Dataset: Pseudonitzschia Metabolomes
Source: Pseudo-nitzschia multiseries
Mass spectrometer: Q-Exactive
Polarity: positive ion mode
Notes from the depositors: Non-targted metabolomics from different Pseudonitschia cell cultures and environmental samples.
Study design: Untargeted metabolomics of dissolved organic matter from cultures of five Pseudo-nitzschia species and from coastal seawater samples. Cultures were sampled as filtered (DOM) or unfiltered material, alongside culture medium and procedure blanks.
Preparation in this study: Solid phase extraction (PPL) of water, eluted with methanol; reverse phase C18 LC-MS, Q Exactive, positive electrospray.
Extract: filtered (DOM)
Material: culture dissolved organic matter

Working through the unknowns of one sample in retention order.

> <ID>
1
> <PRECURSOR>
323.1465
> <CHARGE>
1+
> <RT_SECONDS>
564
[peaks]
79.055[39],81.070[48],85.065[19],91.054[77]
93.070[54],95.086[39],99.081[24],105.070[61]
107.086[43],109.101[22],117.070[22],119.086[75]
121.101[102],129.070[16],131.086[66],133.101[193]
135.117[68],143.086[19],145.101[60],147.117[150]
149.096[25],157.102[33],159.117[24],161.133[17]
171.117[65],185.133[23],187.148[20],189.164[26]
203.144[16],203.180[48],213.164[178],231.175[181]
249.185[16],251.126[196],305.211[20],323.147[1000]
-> Tentative composition C15H24NaO6+. This scan alone may not settle the call. (p = 0.77).
Peak formulas, by exact mass: 323.147 C15H24NaO6+ (precursor); 251.126 C12H20NaO4+; 203.144 C14H19O+; 187.148 C14H19+; 185.133 C14H17+; 171.117 C13H15+; 161.133 C12H17+; 159.117 C12H15+; 157.102 C12H13+; 149.096 C10H13O+; 147.117 C11H15+; 145.101 C11H13+; 143.086 C11H11+; 135.117 C10H15+; 133.101 C10H13+; 131.086 C10H11+; 129.070 C10H9+; 121.101 C9H13+; 119.086 C9H11+; 117.070 C9H9+; 109.101 C8H13+; 107.086 C8H11+; 105.070 C8H9+; 99.081 C6H11O+; 95.086 C7H11+; 93.070 C7H9+; 91.054 C7H7+; 85.065 C5H9O+; 81.070 C6H9+; 79.055 C6H7+

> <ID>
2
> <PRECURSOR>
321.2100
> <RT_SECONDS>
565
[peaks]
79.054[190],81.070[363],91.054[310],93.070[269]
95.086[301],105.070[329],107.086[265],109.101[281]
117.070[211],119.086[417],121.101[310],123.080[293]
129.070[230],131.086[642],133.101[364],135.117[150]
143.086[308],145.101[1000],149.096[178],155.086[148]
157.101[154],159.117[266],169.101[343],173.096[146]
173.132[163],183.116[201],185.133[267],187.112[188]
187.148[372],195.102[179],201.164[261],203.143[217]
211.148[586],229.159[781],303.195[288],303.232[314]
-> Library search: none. No formula scored well. Small ions: 173.132 C13H17+, 159.117 C12H15+, 157.101 C12H13+, 145.101 C11H13+, 143.086 C11H11+, 135.117 C10H15+, 133.101 C10H13+, 131.086 C10H11+, 129.070 C10H9+, 121.101 C9H13+, 119.086 C9H11+, 117.070 C9H9+, 109.101 C8H13+, 107.086 C8H11+, 105.070 C8H9+, 95.086 C7H11+, 93.070 C7H9+, 91.054 C7H7+, 81.070 C6H9+, 79.054 C6H7+. Commonly read as 91.054 (benzyl or tropylium), though other structures fit.

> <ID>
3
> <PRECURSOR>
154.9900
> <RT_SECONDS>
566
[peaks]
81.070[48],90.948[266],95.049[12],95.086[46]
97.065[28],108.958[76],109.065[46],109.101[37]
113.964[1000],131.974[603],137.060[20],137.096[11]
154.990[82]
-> Probably not a sample metabolite as such: iron adduct ion, FeC4H7N2O+. (p = 0.92)

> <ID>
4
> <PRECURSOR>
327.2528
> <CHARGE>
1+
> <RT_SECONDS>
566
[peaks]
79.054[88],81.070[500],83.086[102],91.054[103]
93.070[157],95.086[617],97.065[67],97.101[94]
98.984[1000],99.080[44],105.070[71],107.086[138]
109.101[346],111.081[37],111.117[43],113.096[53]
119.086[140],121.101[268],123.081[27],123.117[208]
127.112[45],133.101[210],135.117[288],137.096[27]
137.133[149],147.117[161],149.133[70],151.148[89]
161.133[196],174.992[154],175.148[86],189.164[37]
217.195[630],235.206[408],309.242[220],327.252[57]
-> Ion formula C19H35O4+; adduct and structure open. (p = 0.99).
Peak formulas, by exact mass: 327.252 C19H35O4+ (precursor); 309.242 C19H33O3+; 235.206 C16H27O+; 217.195 C16H25+; 175.148 C13H19+; 161.133 C12H17+; 151.148 C11H19+; 149.133 C11H17+; 147.117 C11H15+; 137.133 C10H17+; 135.117 C10H15+; 133.101 C10H13+; 127.112 C8H15O+; 123.117 C9H15+; 121.101 C9H13+; 119.086 C9H11+; 113.096 C7H13O+; 111.117 C8H15+; 109.101 C8H13+; 107.086 C8H11+; 105.070 C8H9+; 99.080 C6H11O+; 97.101 C7H13+; 97.065 C6H9O+; 95.086 C7H11+; 93.070 C7H9+; 91.054 C7H7+; 83.086 C6H11+; 81.070 C6H9+; 79.054 C6H7+

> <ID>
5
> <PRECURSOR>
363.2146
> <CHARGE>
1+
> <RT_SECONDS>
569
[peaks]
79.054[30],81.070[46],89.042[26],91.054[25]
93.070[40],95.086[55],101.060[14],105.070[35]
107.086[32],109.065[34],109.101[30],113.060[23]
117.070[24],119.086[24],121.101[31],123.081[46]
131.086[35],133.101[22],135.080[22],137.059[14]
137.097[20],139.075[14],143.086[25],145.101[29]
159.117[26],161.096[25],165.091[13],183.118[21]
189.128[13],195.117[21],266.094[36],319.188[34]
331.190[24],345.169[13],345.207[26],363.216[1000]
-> Tentative composition C19H32NaO5+. Another ion of the same compound would help confirm this. (p = 0.82).
Peak formulas, by exact mass: 363.216 C19H32NaO5+ (precursor); 319.188 C17H28NaO4+; 195.117 C15H15+; 189.128 C13H17O+; 183.118 C14H15+; 165.091 C10H13O2+; 161.096 C11H13O+; 159.117 C12H15+; 145.101 C11H13+; 143.086 C11H11+; 139.075 C8H11O2+; 137.097 C9H13O+; 137.059 C8H9O2+; 135.080 C9H11O+; 133.101 C10H13+; 131.086 C10H11+; 123.081 C8H11O+; 121.101 C9H13+; 119.086 C9H11+; 117.070 C9H9+; 113.060 C6H9O2+; 109.101 C8H13+; 109.065 C7H9O+; 107.086 C8H11+; 105.070 C8H9+; 101.060 C5H9O2+; 95.086 C7H11+; 93.070 C7H9+; 91.054 C7H7+; 81.070 C6H9+; 79.054 C6H7+

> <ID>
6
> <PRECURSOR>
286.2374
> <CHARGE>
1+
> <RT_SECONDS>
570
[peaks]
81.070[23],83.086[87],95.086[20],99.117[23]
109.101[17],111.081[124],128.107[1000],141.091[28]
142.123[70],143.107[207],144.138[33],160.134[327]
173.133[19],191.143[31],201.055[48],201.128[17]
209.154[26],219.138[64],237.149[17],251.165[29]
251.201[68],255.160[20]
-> [M+H]+ of C16H31NO3; best candidate, uncertain: 7-(nonanoylamino)heptanoic acid, CCCCCCCCC(=O)NCCCCCCC(=O)O. Likely class: Fatty Acyls. (p = 0.69).
Peak formulas, by exact mass: 251.201 C16H27O2+; 160.134 C8H18NO2+; 143.107 C8H15O2+; 142.123 C8H16NO+; 128.107 C7H14NO+; 111.081 C7H11O+; 83.086 C6H11+
Possible structures for C16H31NO3 [M+H]+ (probability): 69% 7-(nonanoylamino)heptanoic acid, CCCCCCCCC(=O)NCCCCCCC(=O)O; 6% 8-(octanoylamino)octanoic acid, CCCCCCCC(=O)NCCCCCCCC(=O)O; 25% something else

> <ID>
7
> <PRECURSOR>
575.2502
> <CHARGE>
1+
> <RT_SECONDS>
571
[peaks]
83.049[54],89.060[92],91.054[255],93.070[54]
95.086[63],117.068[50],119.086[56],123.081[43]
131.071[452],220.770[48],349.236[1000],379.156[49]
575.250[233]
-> C25H44NaO11S+; most likely C25H44O11S as [M+Na]+. No structure assigned. Another ion of the same compound would help confirm this. (p = 0.71).
Peak formulas, by exact mass: 575.250 C25H44NaO11S+ (precursor); 379.156 C18H28NaO5S+; 349.236 C19H34NaO4+; 131.071 C6H11O3+; 123.081 C8H11O+; 119.086 C9H11+; 95.086 C7H11+; 93.070 C7H9+; 91.054 C7H7+; 89.060 C4H9O2+; 83.049 C5H7O+

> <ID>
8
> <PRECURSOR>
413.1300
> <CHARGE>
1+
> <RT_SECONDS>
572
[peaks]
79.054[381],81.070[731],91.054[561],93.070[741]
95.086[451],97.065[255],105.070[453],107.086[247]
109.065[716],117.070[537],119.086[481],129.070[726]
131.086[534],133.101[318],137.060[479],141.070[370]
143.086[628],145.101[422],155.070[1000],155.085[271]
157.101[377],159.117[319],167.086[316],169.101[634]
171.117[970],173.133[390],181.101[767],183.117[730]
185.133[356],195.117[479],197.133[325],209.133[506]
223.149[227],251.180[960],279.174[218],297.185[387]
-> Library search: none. No formula scored well. Small ions: 173.133 C13H17+, 171.117 C13H15+, 169.101 C13H13+, 159.117 C12H15+, 157.101 C12H13+, 155.085 C12H11+, 155.070 C8H11O3+, 145.101 C11H13+, 143.086 C11H11+, 141.070 C11H9+, 133.101 C10H13+, 131.086 C10H11+, 129.070 C10H9+, 119.086 C9H11+, 117.070 C9H9+, 109.065 C7H9O+, 107.086 C8H11+, 105.070 C8H9+, 97.065 C6H9O+, 95.086 C7H11+, 93.070 C7H9+, 91.054 C7H7+, 81.070 C6H9+, 79.054 C6H7+. Commonly read as 91.054 (benzyl or tropylium), though other structures fit.

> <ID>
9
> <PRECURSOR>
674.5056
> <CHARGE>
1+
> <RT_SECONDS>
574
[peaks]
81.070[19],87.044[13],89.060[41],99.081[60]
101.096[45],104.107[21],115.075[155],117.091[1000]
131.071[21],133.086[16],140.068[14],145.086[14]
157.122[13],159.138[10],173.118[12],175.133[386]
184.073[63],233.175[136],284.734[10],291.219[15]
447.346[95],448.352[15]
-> Likely PPG (11), CC(O)COC(C)COC(C)COC(C)COC(C)COC(C)COC(C)COC(C)COC(C)COC(C)COC(C)CO (C33H68O12, [M+NH4]+). Likely class: Organooxygen compounds. (p = 0.71).
Peak formulas, by exact mass: 233.175 C12H25O4+; 175.133 C9H19O3+; 117.091 C6H13O2+; 115.075 C6H11O2+; 101.096 C6H13O+; 99.081 C6H11O+; 89.060 C4H9O2+ (*COC(C)CO)
Possible structures for C33H68O12 [M+NH4]+ (probability): 71% PPG (11), CC(O)COC(C)COC(C)COC(C)COC(C)COC(C)COC(C)COC(C)COC(C)COC(C)COC(C)CO; 29% something else

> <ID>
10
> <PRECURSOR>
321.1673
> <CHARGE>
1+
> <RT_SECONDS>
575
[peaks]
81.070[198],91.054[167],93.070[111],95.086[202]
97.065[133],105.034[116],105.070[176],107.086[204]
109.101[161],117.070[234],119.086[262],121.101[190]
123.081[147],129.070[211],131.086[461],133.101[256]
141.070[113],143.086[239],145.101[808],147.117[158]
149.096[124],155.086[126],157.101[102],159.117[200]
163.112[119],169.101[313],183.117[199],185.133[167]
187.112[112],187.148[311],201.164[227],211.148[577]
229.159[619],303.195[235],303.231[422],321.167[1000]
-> C16H26NaO5+; most likely C16H26O5 as [M+Na]+. No structure assigned. (p = 0.74).
Peak formulas, by exact mass: 321.167 C16H26NaO5+ (precursor); 229.159 C16H21O+; 201.164 C15H21+; 187.148 C14H19+; 187.112 C13H15O+; 185.133 C14H17+; 183.117 C14H15+; 169.101 C13H13+; 163.112 C11H15O+; 159.117 C12H15+; 157.101 C12H13+; 155.086 C12H11+; 149.096 C10H13O+; 147.117 C11H15+; 145.101 C11H13+; 143.086 C11H11+; 141.070 C11H9+; 133.101 C10H13+; 131.086 C10H11+; 129.070 C10H9+; 123.081 C8H11O+; 121.101 C9H13+; 119.086 C9H11+; 117.070 C9H9+; 109.101 C8H13+; 107.086 C8H11+; 105.070 C8H9+; 105.034 C7H5O+; 97.065 C6H9O+; 95.086 C7H11+; 93.070 C7H9+; 91.054 C7H7+; 81.070 C6H9+

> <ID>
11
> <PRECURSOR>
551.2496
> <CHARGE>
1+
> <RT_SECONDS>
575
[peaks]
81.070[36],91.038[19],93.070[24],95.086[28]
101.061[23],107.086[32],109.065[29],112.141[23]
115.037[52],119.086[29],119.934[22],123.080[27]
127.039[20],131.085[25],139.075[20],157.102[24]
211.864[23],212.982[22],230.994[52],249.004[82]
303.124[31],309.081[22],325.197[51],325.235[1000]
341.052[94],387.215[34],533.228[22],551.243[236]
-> Probably SQMG 14:0, C23H44O11S, as [M+Na]+. (p = 0.77).
Peak formulas, by exact mass: 341.052 C9H18NaO10S+; 325.235 C17H34NaO4+; 230.994 C6H8NaO6S+; 115.037 C3H8NaO3+

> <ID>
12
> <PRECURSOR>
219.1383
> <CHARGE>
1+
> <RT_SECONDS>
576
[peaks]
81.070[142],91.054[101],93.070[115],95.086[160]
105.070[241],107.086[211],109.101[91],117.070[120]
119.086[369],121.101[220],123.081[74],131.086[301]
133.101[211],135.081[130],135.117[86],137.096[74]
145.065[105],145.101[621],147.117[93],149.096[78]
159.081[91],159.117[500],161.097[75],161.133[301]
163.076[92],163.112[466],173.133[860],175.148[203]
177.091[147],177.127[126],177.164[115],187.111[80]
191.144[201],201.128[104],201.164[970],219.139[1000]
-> Ion formula C14H19O2+; adduct and structure open. (p = 0.99).
Peak formulas, by exact mass: 219.139 C14H19O2+ (precursor); 201.128 C14H17O+; 191.144 C13H19O+; 187.111 C13H15O+; 177.127 C12H17O+; 177.091 C11H13O2+; 175.148 C13H19+; 173.133 C13H17+; 163.112 C11H15O+; 163.076 C10H11O2+; 161.133 C12H17+; 161.097 C11H13O+; 159.117 C12H15+; 159.081 C11H11O+; 149.096 C10H13O+; 147.117 C11H15+; 145.101 C11H13+; 145.065 C10H9O+; 137.096 C9H13O+; 135.117 C10H15+; 135.081 C9H11O+; 133.101 C10H13+; 131.086 C10H11+; 123.081 C8H11O+; 121.101 C9H13+; 119.086 C9H11+; 117.070 C9H9+; 109.101 C8H13+; 107.086 C8H11+; 105.070 C8H9+; 95.086 C7H11+; 93.070 C7H9+; 91.054 C7H7+; 81.070 C6H9+

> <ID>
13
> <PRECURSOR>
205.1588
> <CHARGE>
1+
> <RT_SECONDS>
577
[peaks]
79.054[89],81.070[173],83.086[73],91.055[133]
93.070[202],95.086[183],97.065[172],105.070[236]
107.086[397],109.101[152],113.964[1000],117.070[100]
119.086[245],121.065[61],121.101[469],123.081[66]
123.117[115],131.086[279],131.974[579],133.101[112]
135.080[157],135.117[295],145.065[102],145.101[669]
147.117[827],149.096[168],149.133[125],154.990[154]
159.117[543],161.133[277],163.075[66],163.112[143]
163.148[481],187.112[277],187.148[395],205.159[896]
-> Ion formula C14H21O+; adduct and structure open. (p = 1.00).
Peak formulas, by exact mass: 205.159 C14H21O+ (precursor); 187.148 C14H19+; 163.148 C12H19+; 163.112 C11H15O+; 161.133 C12H17+; 159.117 C12H15+; 149.133 C11H17+; 149.096 C10H13O+; 147.117 C11H15+; 145.101 C11H13+; 135.117 C10H15+; 135.080 C9H11O+; 133.101 C10H13+; 131.086 C10H11+; 123.117 C9H15+; 123.081 C8H11O+; 121.101 C9H13+; 121.065 C8H9O+; 119.086 C9H11+; 117.070 C9H9+; 109.101 C8H13+; 107.086 C8H11+; 105.070 C8H9+; 97.065 C6H9O+; 95.086 C7H11+; 93.070 C7H9+; 91.055 C7H7+; 83.086 C6H11+; 81.070 C6H9+; 79.054 C6H7+

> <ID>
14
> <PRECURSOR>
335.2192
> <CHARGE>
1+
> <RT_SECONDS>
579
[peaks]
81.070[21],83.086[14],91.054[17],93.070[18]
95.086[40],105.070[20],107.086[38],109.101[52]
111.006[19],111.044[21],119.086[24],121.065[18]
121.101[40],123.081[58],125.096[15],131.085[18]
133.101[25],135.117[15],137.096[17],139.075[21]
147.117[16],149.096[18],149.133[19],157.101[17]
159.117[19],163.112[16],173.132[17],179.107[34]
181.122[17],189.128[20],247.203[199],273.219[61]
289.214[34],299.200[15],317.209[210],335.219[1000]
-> C18H32NaO4+; most likely C18H32O4 as [M+Na]+. No structure assigned. (p = 0.79).
Peak formulas, by exact mass: 335.219 C18H32NaO4+ (precursor); 317.209 C18H30NaO3+; 289.214 C17H30NaO2+; 273.219 C17H30NaO+; 247.203 C15H28NaO+; 181.122 C11H17O2+; 179.107 C11H15O2+; 173.132 C13H17+; 163.112 C11H15O+; 159.117 C12H15+; 157.101 C12H13+; 149.133 C11H17+; 149.096 C10H13O+; 147.117 C11H15+; 139.075 C8H11O2+; 137.096 C9H13O+; 135.117 C10H15+; 133.101 C10H13+; 131.085 C10H11+; 125.096 C8H13O+; 123.081 C8H11O+; 121.101 C9H13+; 121.065 C8H9O+; 119.086 C9H11+; 111.044 C6H7O2+; 111.006 C3H4NaO3+; 109.101 C8H13+; 107.086 C8H11+; 105.070 C8H9+; 95.086 C7H11+; 93.070 C7H9+; 91.054 C7H7+; 83.086 C6H11+; 81.070 C6H9+

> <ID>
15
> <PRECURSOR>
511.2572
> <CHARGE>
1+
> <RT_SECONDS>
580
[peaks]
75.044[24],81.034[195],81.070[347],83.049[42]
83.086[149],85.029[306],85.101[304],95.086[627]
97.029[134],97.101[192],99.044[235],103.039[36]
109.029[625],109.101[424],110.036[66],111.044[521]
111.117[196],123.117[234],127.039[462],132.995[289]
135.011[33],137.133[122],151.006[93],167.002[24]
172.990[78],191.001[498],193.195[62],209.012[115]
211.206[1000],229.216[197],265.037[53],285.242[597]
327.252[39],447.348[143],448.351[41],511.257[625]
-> Tentatively the lipid SQMG 14:0 (C23H44O11S, [M+H-H2O]+). (p = 0.50).
Peak formulas, by exact mass: 511.257 C23H43O10S+ (precursor); 285.242 C17H33O3+; 265.037 C9H13O7S+; 229.216 C14H29O2+; 211.206 C14H27O+; 209.012 C6H9O6S+; 193.195 C14H25+; 191.001 C6H7O5S+; 172.990 C6H5O4S+; 151.006 C4H7O4S+; 137.133 C10H17+; 132.995 C4H5O3S+; 127.039 C6H7O3+; 123.117 C9H15+; 111.117 C8H15+; 111.044 C6H7O2+; 109.101 C8H13+; 109.029 C6H5O2+; 99.044 C5H7O2+; 97.101 C7H13+; 97.029 C5H5O2+; 95.086 C7H11+; 85.101 C6H13+; 85.029 C4H5O2+; 83.086 C6H11+; 83.049 C5H7O+; 81.070 C6H9+; 81.034 C5H5O+

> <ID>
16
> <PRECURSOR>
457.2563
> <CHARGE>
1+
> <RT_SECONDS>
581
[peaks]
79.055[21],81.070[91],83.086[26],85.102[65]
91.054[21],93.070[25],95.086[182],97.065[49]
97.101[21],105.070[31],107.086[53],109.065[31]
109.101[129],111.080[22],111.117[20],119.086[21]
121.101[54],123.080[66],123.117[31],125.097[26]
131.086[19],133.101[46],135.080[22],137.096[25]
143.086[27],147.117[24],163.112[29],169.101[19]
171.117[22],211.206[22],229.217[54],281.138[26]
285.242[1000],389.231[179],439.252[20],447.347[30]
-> Probably LPG 14:0, C20H41O9P, as [M+H]+. (p = 0.83).
Peak formulas, by exact mass: 389.231 C16H38O8P+; 285.242 C17H33O3+; 229.217 C14H29O2+; 133.101 C10H13+; 123.080 C8H11O+; 121.101 C9H13+; 109.101 C8H13+; 107.086 C8H11+; 97.065 C6H9O+; 95.086 C7H11+; 85.102 C6H13+; 81.070 C6H9+
